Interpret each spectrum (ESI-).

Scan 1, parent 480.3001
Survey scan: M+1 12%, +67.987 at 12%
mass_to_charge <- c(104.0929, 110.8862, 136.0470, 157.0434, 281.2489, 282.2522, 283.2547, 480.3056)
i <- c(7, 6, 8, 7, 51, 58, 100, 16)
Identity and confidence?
Probably LPE 18:1, C23H46NO7P, as [M-H]-. The selected precursor is its M+2 isotope peak. (p = 0.86). tR 4.3 min. CE 30.

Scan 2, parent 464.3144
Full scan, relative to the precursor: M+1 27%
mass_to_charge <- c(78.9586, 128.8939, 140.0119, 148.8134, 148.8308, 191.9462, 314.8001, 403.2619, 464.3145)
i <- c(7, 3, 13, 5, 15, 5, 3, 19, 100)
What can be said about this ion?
Ion formula probably C23H47NO6P-. tR 4.4 min. CE 30.

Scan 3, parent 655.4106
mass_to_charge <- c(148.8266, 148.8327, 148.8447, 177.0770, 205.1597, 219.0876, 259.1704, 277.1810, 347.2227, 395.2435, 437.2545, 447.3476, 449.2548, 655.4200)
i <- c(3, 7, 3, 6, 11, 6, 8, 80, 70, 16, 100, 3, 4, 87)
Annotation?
Formula candidates: C35H59O11- 0.12. tR 4.8 min. CE 30.

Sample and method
Organism: Helicoverpa armigera
Mass spectrometer: Thermo Fusion Tribrid Orbitrap
Medium: artificial diet
Treatment: artificial diet (control)
Method: negative mode
Material: whole larvae
Time: late response (48 h)
This injection: sample source: Late
Project: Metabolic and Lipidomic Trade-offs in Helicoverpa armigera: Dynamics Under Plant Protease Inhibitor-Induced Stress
